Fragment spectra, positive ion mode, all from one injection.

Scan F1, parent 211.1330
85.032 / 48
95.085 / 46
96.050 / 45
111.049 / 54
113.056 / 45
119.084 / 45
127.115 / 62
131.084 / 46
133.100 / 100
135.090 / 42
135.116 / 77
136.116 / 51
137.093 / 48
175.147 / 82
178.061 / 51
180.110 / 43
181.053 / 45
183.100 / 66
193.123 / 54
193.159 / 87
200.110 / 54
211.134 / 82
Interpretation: Best ion formula, uncertain: C12H19O3+. Some main peaks are unassigned, so the spectrum may be mixed. RT = 4.8 min

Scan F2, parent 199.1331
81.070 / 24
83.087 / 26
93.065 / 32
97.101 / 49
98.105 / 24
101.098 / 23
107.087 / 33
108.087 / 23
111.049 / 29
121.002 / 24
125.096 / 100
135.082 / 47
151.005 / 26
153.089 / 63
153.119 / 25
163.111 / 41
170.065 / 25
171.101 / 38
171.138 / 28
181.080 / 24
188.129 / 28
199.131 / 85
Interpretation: Ion formula C11H19O3+; adduct and structure open. Some main peaks are unassigned, so the spectrum may be mixed. RT = 4.6 min

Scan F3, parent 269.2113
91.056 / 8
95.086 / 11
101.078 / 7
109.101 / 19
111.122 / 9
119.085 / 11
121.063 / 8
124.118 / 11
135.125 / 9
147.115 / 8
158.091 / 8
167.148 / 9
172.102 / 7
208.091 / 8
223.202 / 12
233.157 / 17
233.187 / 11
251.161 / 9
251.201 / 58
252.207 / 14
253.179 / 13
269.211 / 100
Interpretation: Best ion formula, uncertain: C16H29O3+. RT = 4.9 min

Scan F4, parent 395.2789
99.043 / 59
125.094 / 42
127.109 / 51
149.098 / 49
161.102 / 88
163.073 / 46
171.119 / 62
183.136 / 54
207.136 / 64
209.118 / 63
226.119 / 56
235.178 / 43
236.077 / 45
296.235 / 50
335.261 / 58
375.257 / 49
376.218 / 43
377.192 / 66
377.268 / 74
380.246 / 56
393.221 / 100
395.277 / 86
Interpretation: Best ion formula, uncertain: C23H39O5+. A better scan would help confirm this. Some main peaks are unassigned, so the spectrum may be mixed. RT = 4.8 min

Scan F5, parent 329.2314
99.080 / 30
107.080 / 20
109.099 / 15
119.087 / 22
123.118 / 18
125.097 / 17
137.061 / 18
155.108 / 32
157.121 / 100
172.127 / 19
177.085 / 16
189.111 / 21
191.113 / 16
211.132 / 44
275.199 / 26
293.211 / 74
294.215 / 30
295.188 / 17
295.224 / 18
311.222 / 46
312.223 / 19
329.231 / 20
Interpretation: Best ion formula, uncertain: C18H33O5+. RT = 4.7 min.
Peak assignments: 99.080 = C6H11O+ | 123.118 = C9H15+ | 125.097 = C8H13O+ | 155.108 = C9H15O2+ (C9H18O3 lost) | 157.121 = C9H17O2+ (C9H16O3 lost) | 189.111 = C9H17O4+ (C9H16O lost) | 211.132 = C12H19O3+ (C6H14O2 lost) | 275.199 = C18H27O2+ (3 H2O lost) | 293.211 = C18H29O3+ (2 H2O lost) | 295.188 = C17H27O4+ (CH6O lost) | 311.222 = C18H31O4+ (H2O lost) | 329.231 = C18H33O5+ (precursor)

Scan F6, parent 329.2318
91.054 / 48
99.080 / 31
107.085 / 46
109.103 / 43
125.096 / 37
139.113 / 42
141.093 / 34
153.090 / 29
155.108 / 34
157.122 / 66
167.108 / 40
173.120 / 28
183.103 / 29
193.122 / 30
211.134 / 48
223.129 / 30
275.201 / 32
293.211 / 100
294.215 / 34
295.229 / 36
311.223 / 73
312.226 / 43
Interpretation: Best ion formula, uncertain: C18H33O5+. RT = 4.8 min.
Peak assignments: 91.054 = C7H7+ | 99.080 = C6H11O+ | 107.085 = C8H11+ | 125.096 = C8H13O+ | 139.113 = C9H15O+ (C9H18O4 lost) | 153.090 = C9H13O2+ (C9H20O3 lost) | 157.122 = C9H17O2+ (C9H16O3 lost) | 167.108 = C10H15O2+ (C8H18O3 lost) | 183.103 = C10H15O3+ (C8H18O2 lost) | 211.134 = C12H19O3+ (C6H14O2 lost) | 275.201 = C18H27O2+ (3 H2O lost) | 293.211 = C18H29O3+ (2 H2O lost) | 311.223 = C18H31O4+ (H2O lost)

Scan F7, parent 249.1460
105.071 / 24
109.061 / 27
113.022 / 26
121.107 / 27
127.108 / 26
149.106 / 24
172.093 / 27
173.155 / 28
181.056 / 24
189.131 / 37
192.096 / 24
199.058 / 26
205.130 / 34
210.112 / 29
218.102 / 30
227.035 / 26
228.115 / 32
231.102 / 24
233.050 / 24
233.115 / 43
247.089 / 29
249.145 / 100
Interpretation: Best ion formula, uncertain: C13H22NaO3+. Another ion of the same compound would help confirm this. Some main peaks are unassigned, so the spectrum may be mixed. RT = 4.8 min

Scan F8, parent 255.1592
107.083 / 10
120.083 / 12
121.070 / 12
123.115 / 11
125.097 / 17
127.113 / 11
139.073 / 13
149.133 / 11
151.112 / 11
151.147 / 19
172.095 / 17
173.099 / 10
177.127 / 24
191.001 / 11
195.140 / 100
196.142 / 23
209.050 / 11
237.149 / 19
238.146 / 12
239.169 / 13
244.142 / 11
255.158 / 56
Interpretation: Best ion formula, uncertain: C14H23O4+. RT = 4.8 min

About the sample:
Source given for the study: environmental samples
MS platform: maXis
Study design: MS/MS data were collected from surfaces inside houses along a gradient of urbanization in the Amazon. Samples are from walls and floors in kitchens, bedrooms and living rooms of villages.
Material: house surface swab
Setting: houses along an urbanization gradient, Amazon
Dataset: Amazon urbanization - housing analysis
Keywords: urbanization, housing, Amazon, environment
Accession: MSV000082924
